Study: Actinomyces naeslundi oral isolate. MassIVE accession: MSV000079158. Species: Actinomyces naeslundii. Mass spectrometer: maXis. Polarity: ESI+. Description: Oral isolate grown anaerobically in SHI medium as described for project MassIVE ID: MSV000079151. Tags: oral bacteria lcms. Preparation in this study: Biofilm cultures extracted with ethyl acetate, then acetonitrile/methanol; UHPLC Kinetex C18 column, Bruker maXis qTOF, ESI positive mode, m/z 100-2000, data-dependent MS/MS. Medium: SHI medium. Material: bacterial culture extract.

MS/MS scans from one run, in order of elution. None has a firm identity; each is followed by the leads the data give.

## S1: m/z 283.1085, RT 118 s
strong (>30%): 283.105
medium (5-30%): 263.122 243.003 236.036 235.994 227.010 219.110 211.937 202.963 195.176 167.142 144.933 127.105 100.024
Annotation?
Ion formula C14H16N2NaO3+; adduct and structure open. Another ion of the same compound would help confirm this.

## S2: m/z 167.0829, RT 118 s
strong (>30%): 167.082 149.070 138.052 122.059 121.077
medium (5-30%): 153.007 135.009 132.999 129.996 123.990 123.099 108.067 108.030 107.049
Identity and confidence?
Ion formula probably C8H11N2O2+. The call may need more than this one scan. Some main peaks are unassigned, so the spectrum may be mixed.

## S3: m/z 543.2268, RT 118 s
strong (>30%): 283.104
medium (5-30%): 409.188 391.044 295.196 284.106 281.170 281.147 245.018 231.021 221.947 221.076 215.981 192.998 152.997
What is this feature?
Tentatively cyclo(tyrosyl-prolyl), O=C1NC(Cc2ccc(O)cc2)C(=O)N2CCCC12 or a related isomer (C14H16N2O3, [2M+Na]+). Another ion of the same compound would help confirm this. Confidence 0.57.
Peak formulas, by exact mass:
- 221.076 C7H13N2O6+
- 281.147 C12H22N2NaO4+
- 283.104 C14H16N2NaO3+

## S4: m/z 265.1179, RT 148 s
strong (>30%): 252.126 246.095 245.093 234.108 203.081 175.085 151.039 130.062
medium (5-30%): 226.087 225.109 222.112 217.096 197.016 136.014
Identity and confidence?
Ion formula probably C11H18N2NaO4+. Another ion of the same compound would help confirm this.

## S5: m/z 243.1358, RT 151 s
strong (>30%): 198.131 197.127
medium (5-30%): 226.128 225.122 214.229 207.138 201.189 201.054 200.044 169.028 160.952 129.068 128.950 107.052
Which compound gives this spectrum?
Ion formula probably C11H19N2O4+. A better scan would help confirm this. Confidence 0.79.
Peak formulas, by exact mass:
- 197.127 C10H17N2O2+ (loss of CH2O2)
- 225.122 C11H17N2O3+ (loss of H2O)

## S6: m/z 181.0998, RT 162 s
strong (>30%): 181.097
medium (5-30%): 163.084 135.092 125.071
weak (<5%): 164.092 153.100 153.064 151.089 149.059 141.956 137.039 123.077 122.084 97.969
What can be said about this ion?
Ion formula probably C9H13N2O2+. May be an in-source fragment. Confidence 0.90.
Peak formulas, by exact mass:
- 122.084 C7H10N2+•
- 125.071 C6H9N2O+ (loss of C3H4O)
- 135.092 C8H11N2+ (loss of CH2O2)
- 181.097 C9H13N2O2+ precursor

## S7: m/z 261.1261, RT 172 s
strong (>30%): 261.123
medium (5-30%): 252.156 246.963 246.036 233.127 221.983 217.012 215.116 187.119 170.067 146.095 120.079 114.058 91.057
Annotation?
Ion formula probably C14H17N2O3+. A better scan would help confirm this.

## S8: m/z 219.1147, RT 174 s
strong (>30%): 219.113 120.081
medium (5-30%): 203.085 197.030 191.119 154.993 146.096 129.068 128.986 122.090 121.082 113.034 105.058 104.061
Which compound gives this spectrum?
Ion formula probably C12H15N2O2+. Confidence 0.59.
Peak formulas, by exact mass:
- 113.034 C4H5N2O2+ (loss of C8H10)
- 120.081 C8H10N+ (loss of C4H5NO2)
- 146.096 C10H12N+ (loss of C2H3NO2)
- 219.113 C12H15N2O2+ precursor

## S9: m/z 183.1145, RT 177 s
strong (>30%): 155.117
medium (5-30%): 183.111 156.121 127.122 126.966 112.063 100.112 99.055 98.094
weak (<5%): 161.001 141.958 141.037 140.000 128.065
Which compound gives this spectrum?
Likely formula C9H14N2O2 ([M+H]+, ion C9H15N2O2+). Confidence 0.83.
Peak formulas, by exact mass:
- 99.055 C4H7N2O+ (loss of C5H8O)
- 100.112 C6H14N+ (loss of C3HNO2)
- 127.122 C7H15N2+ (loss of C2O2)
- 155.117 C8H15N2O+ (loss of CO)
- 183.111 C9H15N2O2+ precursor

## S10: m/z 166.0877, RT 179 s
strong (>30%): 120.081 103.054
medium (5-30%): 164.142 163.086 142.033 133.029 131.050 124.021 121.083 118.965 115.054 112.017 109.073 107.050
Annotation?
Likely formula C9H11NO2 ([M+H]+, ion C9H12NO2+). Confidence 0.90.
Peak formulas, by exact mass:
- 103.054 C8H7+ (loss of CH5NO2)
- 120.081 C8H10N+ (loss of CH2O2)

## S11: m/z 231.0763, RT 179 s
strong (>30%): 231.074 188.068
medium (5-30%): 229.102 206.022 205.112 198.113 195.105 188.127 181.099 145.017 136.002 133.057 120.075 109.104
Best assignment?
Ion formula C10H12N2NaO3+; adduct and structure open. Another ion of the same compound would help confirm this.

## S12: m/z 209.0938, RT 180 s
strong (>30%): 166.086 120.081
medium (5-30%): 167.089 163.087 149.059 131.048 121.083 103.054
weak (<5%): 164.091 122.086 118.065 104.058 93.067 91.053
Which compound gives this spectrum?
Likely N-carbamoylphenylalanine, NC(=O)NC(Cc1ccccc1)C(=O)O (C10H12N2O3, [M+H]+). Class: Carboxylic acids and derivatives. Confidence 0.73.
Ranked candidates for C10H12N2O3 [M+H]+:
- N-carbamoylphenylalanine, NC(=O)NC(Cc1ccccc1)C(=O)O (0.73)
- other (0.27)
Peak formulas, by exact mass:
- 103.054 C8H7+ (loss of C2H6N2O3)
- 120.081 C8H10N+ phenylalanine immonium
- 131.048 C9H7O+ (loss of CH6N2O2)
- 149.059 C9H9O2+ (piece *C(Cc1ccccc1)C(=O)O)
- 163.087 C9H11N2O+ (loss of CH2O2)
- 166.086 C9H12NO2+ (loss of HNCO)

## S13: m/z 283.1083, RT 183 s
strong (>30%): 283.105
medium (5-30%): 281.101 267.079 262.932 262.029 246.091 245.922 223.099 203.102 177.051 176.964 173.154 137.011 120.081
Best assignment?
Ion formula probably C14H16N2NaO3+. Another ion of the same compound would help confirm this.

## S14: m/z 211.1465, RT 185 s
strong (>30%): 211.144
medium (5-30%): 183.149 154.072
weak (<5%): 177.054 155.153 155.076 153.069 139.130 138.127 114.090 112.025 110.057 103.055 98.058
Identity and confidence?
Tentatively Cyclo(proline-leucine), CC(C)CC1NC(=O)C2CCCN2C1=O or a related isomer (C11H18N2O2, [M+H]+). Confidence 0.58.
Ranked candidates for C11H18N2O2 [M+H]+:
- Cyclo(proline-leucine), CC(C)CC1NC(=O)C2CCCN2C1=O (0.58)
- other (0.42)
Peak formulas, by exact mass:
- 114.090 C6H12NO+ (loss of C5H7NO)
- 138.127 C9H16N+ (loss of C2H3NO2)
- 154.072 C7H10N2O2+•
- 183.149 C10H19N2O+ (loss of CO)
- 211.144 C11H19N2O2+ precursor

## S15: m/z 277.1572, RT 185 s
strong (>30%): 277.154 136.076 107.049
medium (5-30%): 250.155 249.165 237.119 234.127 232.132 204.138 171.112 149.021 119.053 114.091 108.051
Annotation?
Tentatively Cyclo(Tyr-Leu), CC(C)CC1NC(=O)C(Cc2ccc(O)cc2)NC1=O or a related isomer (C15H20N2O3, [M+H]+). Class: Carboxylic acids and derivatives. Confidence 0.58.
Ranked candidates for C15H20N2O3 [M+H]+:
- Cyclo(Tyr-Leu), CC(C)CC1NC(=O)C(Cc2ccc(O)cc2)NC1=O (0.42)
- CCC(C)C1NC(=O)C(Cc2ccc(O)cc2)NC1=O (0.09)
- other (0.49)
Peak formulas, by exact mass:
- 107.049 C7H7O+ (loss of C8H14N2O2)
- 114.091 C6H12NO+ (loss of C9H9NO2)
- 136.076 C8H10NO+ (loss of C7H11NO2)
- 171.112 C8H15N2O2+ (loss of C7H6O)
- 204.138 C13H18NO+ (loss of C2H3NO2)
- 232.132 C14H18NO2+ (loss of CH3NO)
- 277.154 C15H21N2O3+ precursor

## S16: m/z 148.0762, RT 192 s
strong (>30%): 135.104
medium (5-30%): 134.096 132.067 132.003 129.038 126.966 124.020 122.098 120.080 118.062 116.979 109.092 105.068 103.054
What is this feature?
Ion formula probably C9H10NO+. Another ion of the same compound would help confirm this. Some main peaks are unassigned, so the spectrum may be mixed.

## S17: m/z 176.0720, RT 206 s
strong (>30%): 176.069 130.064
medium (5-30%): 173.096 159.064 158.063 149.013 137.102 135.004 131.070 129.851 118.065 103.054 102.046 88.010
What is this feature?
Ion formula probably C10H10NO2+. Confidence 0.86.
Peak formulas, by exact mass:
- 102.046 C8H6+•
- 103.054 C8H7+ (loss of C2H3NO2)
- 118.065 C8H8N+ (loss of C2H2O2)
- 130.064 C9H8N+ (loss of CH2O2)
- 176.069 C10H10NO2+ precursor

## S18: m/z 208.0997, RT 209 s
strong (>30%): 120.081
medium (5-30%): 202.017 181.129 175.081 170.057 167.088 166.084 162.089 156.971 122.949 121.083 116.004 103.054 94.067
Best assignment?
Ion formula probably C11H14NO3+. A better scan would help confirm this. Some main peaks are unassigned, so the spectrum may be mixed.

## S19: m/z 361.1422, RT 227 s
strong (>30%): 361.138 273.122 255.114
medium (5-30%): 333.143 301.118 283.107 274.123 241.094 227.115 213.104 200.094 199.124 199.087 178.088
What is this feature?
Likely formula C18H20N2O6 ([M+H]+, ion C18H21N2O6+).

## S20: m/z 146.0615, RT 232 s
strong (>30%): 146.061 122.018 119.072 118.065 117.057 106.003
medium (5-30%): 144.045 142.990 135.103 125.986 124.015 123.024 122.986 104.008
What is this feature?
Ion formula C9H8NO+; adduct and structure open. A better scan would help confirm this. Some main peaks are unassigned, so the spectrum may be mixed.

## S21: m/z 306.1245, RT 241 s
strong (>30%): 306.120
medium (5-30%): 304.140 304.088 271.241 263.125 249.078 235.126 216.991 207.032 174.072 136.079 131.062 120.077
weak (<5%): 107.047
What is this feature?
Ion formula C16H17N3NaO2+; adduct and structure open. Another ion of the same compound would help confirm this.

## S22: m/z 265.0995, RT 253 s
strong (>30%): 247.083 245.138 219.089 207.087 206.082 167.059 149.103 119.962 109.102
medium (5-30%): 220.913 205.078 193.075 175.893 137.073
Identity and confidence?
Ion formula probably C16H13N2O2+.

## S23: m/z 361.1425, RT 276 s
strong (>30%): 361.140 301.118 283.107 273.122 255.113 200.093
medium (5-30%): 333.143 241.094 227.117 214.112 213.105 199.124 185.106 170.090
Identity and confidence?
Ion formula probably C18H21N2O6+. Confidence 0.57.
Peak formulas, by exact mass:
- 185.106 C12H13N2+ (loss of C6H8O6)
- 200.093 C12H12N2O+•
- 227.117 C14H15N2O+ (loss of C4H6O5)
- 241.094 C11H15NO5+•
- 273.122 C15H17N2O3+ (loss of C3H4O3)
- 283.107 C16H15N2O3+ (loss of C2H6O3)
- 301.118 C16H17N2O4+ (loss of C2H4O2)
- 333.143 C17H21N2O5+ (loss of CO)
- 361.140 C18H21N2O6+ precursor

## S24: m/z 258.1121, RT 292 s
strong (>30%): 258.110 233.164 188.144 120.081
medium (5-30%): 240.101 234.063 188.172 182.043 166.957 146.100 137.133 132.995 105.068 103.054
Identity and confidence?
Ion formula probably C13H17NNaO3+. Another ion of the same compound would help confirm this. Some main peaks are unassigned, so the spectrum may be mixed.

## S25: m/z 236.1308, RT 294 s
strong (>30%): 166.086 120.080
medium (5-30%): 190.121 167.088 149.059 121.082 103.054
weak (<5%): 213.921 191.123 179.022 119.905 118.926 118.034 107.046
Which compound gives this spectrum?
Ion formula probably C13H18NO3+. Class: Carboxylic acids and derivatives. Confidence 0.81.
Ranked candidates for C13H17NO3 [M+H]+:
- 2-(2-methylpropanoylamino)-3-phenylpropanoic acid, CC(C)C(=O)NC(Cc1ccccc1)C(=O)O (0.28)
- Phe-C4:0, CCCC(=O)NC(Cc1ccccc1)C(=O)O (0.16)
- other (0.56)
Peak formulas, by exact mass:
- 103.054 C8H7+ (loss of C5H11NO3)
- 120.080 C8H10N+ (loss of C5H8O3)
- 149.059 C9H9O2+ (loss of C4H9NO)
- 166.086 C9H12NO2+ (loss of C4H6O)

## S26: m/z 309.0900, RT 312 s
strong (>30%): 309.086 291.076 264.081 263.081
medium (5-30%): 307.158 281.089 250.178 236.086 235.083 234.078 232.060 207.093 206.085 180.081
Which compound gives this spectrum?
Ion formula probably C17H13N2O4+.

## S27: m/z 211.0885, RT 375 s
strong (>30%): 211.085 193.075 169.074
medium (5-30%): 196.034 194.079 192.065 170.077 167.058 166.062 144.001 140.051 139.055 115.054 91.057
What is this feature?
Ion formula C13H11N2O+; adduct and structure open. A better scan would help confirm this.

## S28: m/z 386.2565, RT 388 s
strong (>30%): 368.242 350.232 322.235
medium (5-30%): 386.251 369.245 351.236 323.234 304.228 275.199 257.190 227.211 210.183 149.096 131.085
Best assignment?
Ion formula probably C20H36NO6+. Confidence 0.58.
Peak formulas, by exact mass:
- 131.085 C10H11+
- 149.096 C10H13O+
- 257.190 C18H25O+ (loss of C2H11NO5)
- 275.199 C18H27O2+ (loss of C2H9NO4)
- 322.235 C19H32NO3+ (loss of CH2O2 + H2O)
- 350.232 C20H32NO4+ (loss of 2 H2O)
- 368.242 C20H34NO5+ (loss of H2O)
- 386.251 C20H36NO6+ precursor

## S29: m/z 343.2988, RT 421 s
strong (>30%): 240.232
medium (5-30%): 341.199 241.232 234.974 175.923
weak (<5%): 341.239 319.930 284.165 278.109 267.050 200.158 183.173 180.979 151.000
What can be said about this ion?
Ion formula probably C19H39N2O3+. Confidence 0.69.
Peak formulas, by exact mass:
- 183.173 C12H23O+ (loss of C7H16N2O2)
- 240.232 C15H30NO+ (loss of C4H9NO2)
